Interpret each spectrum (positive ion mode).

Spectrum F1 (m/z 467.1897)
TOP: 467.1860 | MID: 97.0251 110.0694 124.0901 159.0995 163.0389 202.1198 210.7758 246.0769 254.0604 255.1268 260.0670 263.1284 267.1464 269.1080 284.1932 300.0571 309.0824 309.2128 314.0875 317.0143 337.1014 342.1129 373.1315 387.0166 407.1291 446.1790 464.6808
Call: Tentative composition C21H32NaO10+. This scan alone may not settle the call. Elutes at 1.8 min.

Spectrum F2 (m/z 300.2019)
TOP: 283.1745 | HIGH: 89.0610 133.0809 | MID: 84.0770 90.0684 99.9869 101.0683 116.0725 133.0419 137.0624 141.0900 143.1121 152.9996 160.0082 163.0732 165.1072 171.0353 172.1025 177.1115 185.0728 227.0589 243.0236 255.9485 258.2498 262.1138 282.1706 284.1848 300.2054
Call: Tentative composition C12H30NO7+. This scan alone may not settle the call. Elutes at 1.8 min.

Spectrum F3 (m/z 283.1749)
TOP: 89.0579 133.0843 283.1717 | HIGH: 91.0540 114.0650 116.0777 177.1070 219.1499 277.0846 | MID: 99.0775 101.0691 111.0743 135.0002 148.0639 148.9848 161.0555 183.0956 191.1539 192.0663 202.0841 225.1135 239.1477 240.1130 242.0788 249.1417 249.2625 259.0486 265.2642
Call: Tentative composition C12H27O7+. Much of the strong signal is not assigned to this ion. Elutes at 1.8 min.

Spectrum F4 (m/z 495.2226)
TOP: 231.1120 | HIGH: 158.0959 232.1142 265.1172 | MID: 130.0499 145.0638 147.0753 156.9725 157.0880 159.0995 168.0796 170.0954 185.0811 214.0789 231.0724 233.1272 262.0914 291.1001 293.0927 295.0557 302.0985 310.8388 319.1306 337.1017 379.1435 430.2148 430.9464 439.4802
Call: By mass alone: 170.0954 C12H12N+, 158.0959 C11H12N+, 147.0753 C5H11N2O3+, 130.0499 C5H8NO3+. Elutes at 1.8 min.

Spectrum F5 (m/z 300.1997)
TOP: 283.1746 [C12H27O7+ (NH3 lost)] | HIGH: 89.0576 | MID: 86.0929 116.0695 133.0859 [C6H13O3+] 137.0571 157.1331 177.1106 195.1256 221.1352 240.1620 284.1253 284.1786 285.1775 | LOW: 76.0267 107.0679 131.0672 137.1068 147.0540 165.1074 178.1096 181.0659 239.1467 [C10H23O6+ (C2H7NO lost)] 259.0207 268.1481 278.9592 289.1629 296.9427
Call: Tentative composition C12H30NO7+. This scan alone may not settle the call. (p = 0.76). Elutes at 1.8 min.

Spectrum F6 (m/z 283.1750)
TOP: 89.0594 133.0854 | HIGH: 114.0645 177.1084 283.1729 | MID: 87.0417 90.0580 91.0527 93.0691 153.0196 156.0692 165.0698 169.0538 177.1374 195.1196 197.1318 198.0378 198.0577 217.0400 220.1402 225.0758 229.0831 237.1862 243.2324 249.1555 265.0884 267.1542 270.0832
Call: [M+H]+ of C12H26O7; best candidate, uncertain: Hexaethylene glycol, OCCOCCOCCOCCOCCOCCO. Elutes at 1.8 min.

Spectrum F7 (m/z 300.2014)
TOP: 283.1747 [C12H27O7+ (NH3 lost)] | HIGH: 89.0589 [C4H9O2+] 133.0846 [C6H13O3+] | MID: 86.0949 116.0736 137.0572 183.1136 185.1302 284.1783 300.2003 [C12H30NO7+ precursor] | LOW: 98.0631 105.0331 112.9906 123.0784 158.1174 177.1096 179.0711 192.1278 195.1259 234.0227 254.1251 263.0252 268.0732 272.0949 285.1728
Call: [M+NH4]+ of C12H26O7; best candidate, uncertain: Hexaethylene glycol, OCCOCCOCCOCCOCCOCCO. This scan alone may not settle the call. (p = 0.54). Elutes at 1.8 min.
Candidates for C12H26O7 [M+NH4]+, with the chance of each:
- 0.54 Hexaethylene glycol, OCCOCCOCCOCCOCCOCCO
- 0.46 none of these

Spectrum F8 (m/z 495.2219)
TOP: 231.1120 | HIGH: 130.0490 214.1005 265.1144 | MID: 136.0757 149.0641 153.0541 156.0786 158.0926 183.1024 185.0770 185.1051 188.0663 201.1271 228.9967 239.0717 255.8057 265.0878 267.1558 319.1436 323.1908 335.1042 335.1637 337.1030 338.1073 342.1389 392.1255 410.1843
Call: By mass alone: 153.0541 C8H9O3+, 136.0757 C8H10NO+, 130.0490 C5H8NO3+. Elutes at 1.8 min.

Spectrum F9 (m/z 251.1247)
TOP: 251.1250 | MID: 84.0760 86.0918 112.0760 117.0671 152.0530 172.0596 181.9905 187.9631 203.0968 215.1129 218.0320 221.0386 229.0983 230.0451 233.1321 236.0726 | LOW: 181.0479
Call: Tentative composition C12H20NaO4+. This scan alone may not settle the call. Elutes at 1.9 min.

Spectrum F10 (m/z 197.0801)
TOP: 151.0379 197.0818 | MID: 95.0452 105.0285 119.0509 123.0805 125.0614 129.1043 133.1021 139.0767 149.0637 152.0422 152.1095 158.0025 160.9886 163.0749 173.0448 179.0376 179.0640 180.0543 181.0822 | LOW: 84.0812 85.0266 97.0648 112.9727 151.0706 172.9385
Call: Neutral losses: C2H6O to 151.0379. By mass alone: 123.0805 C8H11O+. Formula candidates: C10H13O4+, score 0.28. Elutes at 1.9 min.

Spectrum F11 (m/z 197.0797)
TOP: 151.0390 [C8H7O3+ (C2H6O lost)] 197.0804 [C10H13O4+ precursor] | MID: 125.0587 [C7H9O2+ (C3H4O2 lost)] 136.1195 137.0591 [C8H9O2+ (C2H4O2 lost)] 152.0448 179.0708 180.0641 181.0800 | LOW: 83.0477 123.0774 138.1357 139.0717 140.1093 151.0796 163.0770 165.0567 170.9252 174.9703 183.9970 186.0733
Call: Likely formula C10H12O4 ([M+H]+, ion C10H13O4+). This scan alone may not settle the call. (p = 0.87). Elutes at 1.9 min.
Candidates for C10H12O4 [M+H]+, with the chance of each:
- 0.10 beta-Hydroxypropiovanillone, COc1cc(C(=O)CCO)ccc1O
- 0.90 none of these

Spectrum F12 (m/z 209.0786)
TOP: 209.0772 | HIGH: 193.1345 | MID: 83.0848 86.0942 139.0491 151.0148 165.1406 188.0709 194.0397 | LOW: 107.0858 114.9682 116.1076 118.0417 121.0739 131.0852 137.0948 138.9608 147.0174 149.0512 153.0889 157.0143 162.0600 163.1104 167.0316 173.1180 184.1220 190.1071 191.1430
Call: Tentative composition C9H14NaO4+. This scan alone may not settle the call. Elutes at 1.9 min.

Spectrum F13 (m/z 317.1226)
TOP: 149.0589 [C9H9O2+] | MID: 102.0907 105.0320 [C7H5O+] 123.1145 150.0624 182.0564 194.0555 197.0795 [C10H13O4+] 210.0841 227.0893 [C11H15O5+ (C3H6O3 lost)] 281.1021 | LOW: 86.0973 116.0695 128.1132 151.0733 159.1092 178.0619 187.1042 209.0765 221.0740 263.0876
Call: Tentative composition C14H21O8+. The call may need more than this one scan. (p = 0.70). Elutes at 1.9 min.

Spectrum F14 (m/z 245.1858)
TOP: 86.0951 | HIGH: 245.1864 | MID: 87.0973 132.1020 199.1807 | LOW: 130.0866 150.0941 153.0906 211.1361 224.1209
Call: Formula candidates: C12H25N2O3+, score 0.57. Top candidate: [M+H]+ of C12H24N2O3. Under C12H25N2O3+: peaks explained: 153.0906 C9H13O2+, 132.1020 C6H14NO2+, 86.0951 C5H12N+. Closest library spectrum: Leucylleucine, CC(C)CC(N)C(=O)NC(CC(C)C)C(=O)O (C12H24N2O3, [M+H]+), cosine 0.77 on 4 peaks; too weak to name it. Elutes at 1.9 min.

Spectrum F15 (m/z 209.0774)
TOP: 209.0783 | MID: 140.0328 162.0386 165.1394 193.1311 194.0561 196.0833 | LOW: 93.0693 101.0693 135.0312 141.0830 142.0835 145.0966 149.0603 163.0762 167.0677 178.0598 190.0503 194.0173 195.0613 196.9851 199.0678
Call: Tentative composition C9H14NaO4+. This scan alone may not settle the call. Elutes at 1.9 min.

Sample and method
Source: Homo sapiens
Mass spectrometer: maXis
This injection: material: feces
Title: Danone fermentation study
